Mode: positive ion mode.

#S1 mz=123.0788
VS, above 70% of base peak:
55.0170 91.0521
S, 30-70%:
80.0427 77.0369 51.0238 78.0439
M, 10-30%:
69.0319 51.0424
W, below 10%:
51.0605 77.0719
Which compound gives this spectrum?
Best ion formula, uncertain: C8H11O+. Elutes at 38.6 min.

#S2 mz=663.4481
VS, above 70% of base peak:
607.3858 [C38H56O4P+ (loss of C4H8)] 663.4473 [C42H64O4P+ (precursor)] 551.3237 [C34H48O4P+ (loss of C8H16)]
S, 30-70%:
608.3921
M, 10-30%:
552.3245 647.5424 609.3903 439.1975 [C26H32O4P+] 495.2587 [C30H40O4P+ (loss of C12H24)] 496.2656
Best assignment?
[M+H]+ of C42H63O4P, probably Tris(2,4-di-tert-butylphenyl)phosphate, CC(C)(C)c1ccc(OP(=O)(Oc2ccc(C(C)(C)C)cc2C(C)(C)C)Oc2ccc(C(C)(C)C)cc2C(C)(C)C)c(C(C)(C)C)c1. Elutes at 38.8 min.
Chance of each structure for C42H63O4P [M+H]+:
  Tris(2,4-di-tert-butylphenyl)phosphate, CC(C)(C)c1ccc(OP(=O)(Oc2ccc(C(C)(C)C)cc2C(C)(C)C)Oc2ccc(C(C)(C)C)cc2C(C)(C)C)c(C(C)(C)C)c1: 0.83
  other: 0.17

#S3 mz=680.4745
VS, above 70% of base peak:
495.2611 [C30H40O4P+ (loss of C12H27N)]
S, 30-70%:
551.3250 [C34H48O4P+ (loss of C8H19N)] 496.2626
M, 10-30%:
439.1985 [C26H32O4P+]
W, below 10%:
440.1996 552.3234 497.2643 607.3862 [C38H56O4P+ (loss of C4H11N)] 383.1353 [C22H24O4P+] 608.3849 [C37H55NO4P+ (loss of C5H12)]
Which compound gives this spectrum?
Tentatively Tris(2,4-di-tert-butylphenyl)phosphate, CC(C)(C)c1ccc(OP(=O)(Oc2ccc(C(C)(C)C)cc2C(C)(C)C)Oc2ccc(C(C)(C)C)cc2C(C)(C)C)c(C(C)(C)C)c1 or a related isomer (C42H63O4P, [M+NH4]+). Elutes at 39.0 min.
Chance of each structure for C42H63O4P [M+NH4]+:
  Tris(2,4-di-tert-butylphenyl)phosphate, CC(C)(C)c1ccc(OP(=O)(Oc2ccc(C(C)(C)C)cc2C(C)(C)C)Oc2ccc(C(C)(C)C)cc2C(C)(C)C)c(C(C)(C)C)c1: 0.39
  tris(3,5-ditert-butylphenyl) phosphate, CC(C)(C)c1cc(OP(=O)(Oc2cc(C(C)(C)C)cc(C(C)(C)C)c2)Oc2cc(C(C)(C)C)cc(C(C)(C)C)c2)cc(C(C)(C)C)c1: 0.03
  other: 0.58

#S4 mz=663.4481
VS, above 70% of base peak:
607.3851 [C38H56O4P+ (loss of C4H8)] 663.4481 [C42H64O4P+ (precursor)]
S, 30-70%:
608.3882 551.3245 [C34H48O4P+ (loss of C8H16)] 552.3270
M, 10-30%:
495.2563 609.3944
W, below 10%:
647.5440 553.3293 607.3420
What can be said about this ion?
[M+H]+ of C42H63O4P, probably Tris(2,4-di-tert-butylphenyl)phosphate, CC(C)(C)c1ccc(OP(=O)(Oc2ccc(C(C)(C)C)cc2C(C)(C)C)Oc2ccc(C(C)(C)C)cc2C(C)(C)C)c(C(C)(C)C)c1. This scan alone may not settle the call. Elutes at 38.9 min.
Chance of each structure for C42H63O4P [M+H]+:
  Tris(2,4-di-tert-butylphenyl)phosphate, CC(C)(C)c1ccc(OP(=O)(Oc2ccc(C(C)(C)C)cc2C(C)(C)C)Oc2ccc(C(C)(C)C)cc2C(C)(C)C)c(C(C)(C)C)c1: 0.77
  tris(3,5-ditert-butylphenyl) phosphate, CC(C)(C)c1cc(OP(=O)(Oc2cc(C(C)(C)C)cc(C(C)(C)C)c2)Oc2cc(C(C)(C)C)cc(C(C)(C)C)c2)cc(C(C)(C)C)c1: 0.03
  other: 0.20

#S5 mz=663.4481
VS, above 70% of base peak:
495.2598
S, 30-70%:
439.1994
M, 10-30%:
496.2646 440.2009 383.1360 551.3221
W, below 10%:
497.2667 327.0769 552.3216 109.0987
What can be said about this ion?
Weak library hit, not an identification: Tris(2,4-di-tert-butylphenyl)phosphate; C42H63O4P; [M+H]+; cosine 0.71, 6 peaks. No formula scored well. Elutes at 38.9 min.

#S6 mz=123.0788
VS, above 70% of base peak:
77.0376 [C6H5+ (loss of C2H6O)] 53.0382 [C4H5+ (loss of C4H6O)]
S, 30-70%:
89.0407 67.0533 [C5H7+ (loss of C3H4O)] 52.0178 93.0556 65.0376 [C5H5+ (loss of C3H6O)] 64.0274
M, 10-30%:
53.0569
W, below 10%:
53.0681
Identity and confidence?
Best ion formula, uncertain: C8H11O+. Elutes at 38.7 min.
Chance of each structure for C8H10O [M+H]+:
  Ethyl phenyl ether, CCOc1ccccc1: 0.11
  3,4-Xylenol, Cc1ccc(O)cc1C: 0.03
  other: 0.86

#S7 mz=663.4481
VS, above 70% of base peak:
495.2610 [C30H40O4P+ (loss of C12H24)]
S, 30-70%:
439.2006 [C26H32O4P+]
M, 10-30%:
496.2653 383.1352 [C22H24O4P+] 552.3275 440.1992
W, below 10%:
497.2722 327.0732 [C18H16O4P+] 551.3237 [C34H48O4P+ (loss of C8H16)] 57.0676
Annotation?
[M+H]+ of C42H63O4P, probably Tris(2,4-di-tert-butylphenyl)phosphate, CC(C)(C)c1ccc(OP(=O)(Oc2ccc(C(C)(C)C)cc2C(C)(C)C)Oc2ccc(C(C)(C)C)cc2C(C)(C)C)c(C(C)(C)C)c1. Elutes at 38.8 min.
Chance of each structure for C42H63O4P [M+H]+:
  Tris(2,4-di-tert-butylphenyl)phosphate, CC(C)(C)c1ccc(OP(=O)(Oc2ccc(C(C)(C)C)cc2C(C)(C)C)Oc2ccc(C(C)(C)C)cc2C(C)(C)C)c(C(C)(C)C)c1: 0.79
  other: 0.21

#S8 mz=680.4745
VS, above 70% of base peak:
495.2614 [C30H40O4P+ (loss of C12H27N)]
M, 10-30%:
551.3237 [C34H48O4P+ (loss of C8H19N)] 439.1989 [C26H32O4P+] 496.2653 552.3251
W, below 10%:
383.1377 [C22H24O4P+] 440.2020 607.3859 [C38H56O4P+ (loss of C4H11N)] 497.2693 495.3585
Identity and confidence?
Tentatively Tris(2,4-di-tert-butylphenyl)phosphate, CC(C)(C)c1ccc(OP(=O)(Oc2ccc(C(C)(C)C)cc2C(C)(C)C)Oc2ccc(C(C)(C)C)cc2C(C)(C)C)c(C(C)(C)C)c1 or a related isomer (C42H63O4P, [M+NH4]+). Elutes at 39.0 min.
Chance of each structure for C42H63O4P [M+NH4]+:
  Tris(2,4-di-tert-butylphenyl)phosphate, CC(C)(C)c1ccc(OP(=O)(Oc2ccc(C(C)(C)C)cc2C(C)(C)C)Oc2ccc(C(C)(C)C)cc2C(C)(C)C)c(C(C)(C)C)c1: 0.42
  tris(3,5-ditert-butylphenyl) phosphate, CC(C)(C)c1cc(OP(=O)(Oc2cc(C(C)(C)C)cc(C(C)(C)C)c2)Oc2cc(C(C)(C)C)cc(C(C)(C)C)c2)cc(C(C)(C)C)c1: 0.05
  other: 0.53

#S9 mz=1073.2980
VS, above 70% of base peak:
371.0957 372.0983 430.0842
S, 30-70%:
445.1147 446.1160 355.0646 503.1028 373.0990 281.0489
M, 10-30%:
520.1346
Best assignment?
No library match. No formula scored well. Elutes at 38.7 min.

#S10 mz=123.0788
VS, above 70% of base peak:
123.0807 [C8H11O+ (precursor)]
S, 30-70%:
67.0544 [C5H7+ (loss of C3H4O)] 81.0689 [C6H9+ (loss of C2H2O)]
M, 10-30%:
95.0854 [C7H11+ (loss of CO)] 55.0541 [C4H7+ (loss of C4H4O)] 80.0464 107.0540 77.0369 [C6H5+ (loss of C2H6O)] 78.0317 103.0550
Identity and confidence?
Best ion formula, uncertain: C8H11O+. Elutes at 38.6 min.

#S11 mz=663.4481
VS, above 70% of base peak:
607.3866 [C38H56O4P+ (loss of C4H8)]
S, 30-70%:
663.4482 [C42H64O4P+ (precursor)] 495.2607 [C30H40O4P+ (loss of C12H24)]
M, 10-30%:
551.3221 [C34H48O4P+ (loss of C8H16)] 608.3900 552.3228
W, below 10%:
609.3945 523.4673 99.0427 496.2666
Best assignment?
[M+H]+ of C42H63O4P, probably Tris(2,4-di-tert-butylphenyl)phosphate, CC(C)(C)c1ccc(OP(=O)(Oc2ccc(C(C)(C)C)cc2C(C)(C)C)Oc2ccc(C(C)(C)C)cc2C(C)(C)C)c(C(C)(C)C)c1. Elutes at 38.9 min.
Chance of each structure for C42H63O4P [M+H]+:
  Tris(2,4-di-tert-butylphenyl)phosphate, CC(C)(C)c1ccc(OP(=O)(Oc2ccc(C(C)(C)C)cc2C(C)(C)C)Oc2ccc(C(C)(C)C)cc2C(C)(C)C)c(C(C)(C)C)c1: 0.85
  other: 0.15

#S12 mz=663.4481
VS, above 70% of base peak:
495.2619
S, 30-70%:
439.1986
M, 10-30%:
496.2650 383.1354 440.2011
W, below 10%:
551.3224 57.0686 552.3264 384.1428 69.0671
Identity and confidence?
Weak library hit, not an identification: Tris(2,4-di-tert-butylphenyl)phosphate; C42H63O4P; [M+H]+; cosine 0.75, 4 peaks. No formula scored well. Small ions: 57.0686 C4H9+. Elutes at 38.9 min.

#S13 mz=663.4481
VS, above 70% of base peak:
495.2614 [C30H40O4P+ (loss of C12H24)] 439.1978 [C26H32O4P+]
S, 30-70%:
496.2645
M, 10-30%:
383.1368 [C22H24O4P+] 440.2026 551.3212 [C34H48O4P+ (loss of C8H16)] 57.0688 [C4H9+]
W, below 10%:
497.2710 552.3233 109.0642 [C7H9O+]
Which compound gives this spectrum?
[M+H]+ of C42H63O4P, probably Tris(2,4-di-tert-butylphenyl)phosphate, CC(C)(C)c1ccc(OP(=O)(Oc2ccc(C(C)(C)C)cc2C(C)(C)C)Oc2ccc(C(C)(C)C)cc2C(C)(C)C)c(C(C)(C)C)c1. Class: Organic phosphoric acids and derivatives. Elutes at 39.0 min.
Chance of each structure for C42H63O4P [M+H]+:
  Tris(2,4-di-tert-butylphenyl)phosphate, CC(C)(C)c1ccc(OP(=O)(Oc2ccc(C(C)(C)C)cc2C(C)(C)C)Oc2ccc(C(C)(C)C)cc2C(C)(C)C)c(C(C)(C)C)c1: 0.79
  other: 0.21

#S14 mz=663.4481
VS, above 70% of base peak:
607.3875 [C38H56O4P+ (loss of C4H8)] 663.4478 [C42H64O4P+ (precursor)]
S, 30-70%:
551.3222 [C34H48O4P+ (loss of C8H16)] 608.3907 [C38H57O4P+•]
M, 10-30%:
495.2621 [C30H40O4P+ (loss of C12H24)] 552.3278 609.3957 647.5439 496.2684 [C30H41O4P+•]
W, below 10%:
523.4676
What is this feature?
[M+H]+ of C42H63O4P, probably Tris(2,4-di-tert-butylphenyl)phosphate, CC(C)(C)c1ccc(OP(=O)(Oc2ccc(C(C)(C)C)cc2C(C)(C)C)Oc2ccc(C(C)(C)C)cc2C(C)(C)C)c(C(C)(C)C)c1. This scan alone may not settle the call. Elutes at 38.8 min.
Chance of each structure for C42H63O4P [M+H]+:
  Tris(2,4-di-tert-butylphenyl)phosphate, CC(C)(C)c1ccc(OP(=O)(Oc2ccc(C(C)(C)C)cc2C(C)(C)C)Oc2ccc(C(C)(C)C)cc2C(C)(C)C)c(C(C)(C)C)c1: 0.79
  other: 0.21

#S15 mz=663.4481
VS, above 70% of base peak:
607.3868 [C38H56O4P+ (loss of C4H8)] 663.4473 [C42H64O4P+ (precursor)]
S, 30-70%:
608.3902 [C38H57O4P+•] 551.3235 [C34H48O4P+ (loss of C8H16)]
M, 10-30%:
552.3249 495.2625 [C30H40O4P+ (loss of C12H24)]
W, below 10%:
553.3322 609.3951 496.2579 629.5333
Identity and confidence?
[M+H]+ of C42H63O4P, probably Tris(2,4-di-tert-butylphenyl)phosphate, CC(C)(C)c1ccc(OP(=O)(Oc2ccc(C(C)(C)C)cc2C(C)(C)C)Oc2ccc(C(C)(C)C)cc2C(C)(C)C)c(C(C)(C)C)c1. This scan alone may not settle the call. Elutes at 39.0 min.
Chance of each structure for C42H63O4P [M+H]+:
  Tris(2,4-di-tert-butylphenyl)phosphate, CC(C)(C)c1ccc(OP(=O)(Oc2ccc(C(C)(C)C)cc2C(C)(C)C)Oc2ccc(C(C)(C)C)cc2C(C)(C)C)c(C(C)(C)C)c1: 0.77
  tris(3,5-ditert-butylphenyl) phosphate, CC(C)(C)c1cc(OP(=O)(Oc2cc(C(C)(C)C)cc(C(C)(C)C)c2)Oc2cc(C(C)(C)C)cc(C(C)(C)C)c2)cc(C(C)(C)C)c1: 0.03
  other: 0.20

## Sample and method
Sample origin: Brachypodium distachyon
Instrument: 6520 Quadrupole Time-of-Flight LC/MS
Strain: Bd21 and SBW25
Material: plant growth solution
Dataset: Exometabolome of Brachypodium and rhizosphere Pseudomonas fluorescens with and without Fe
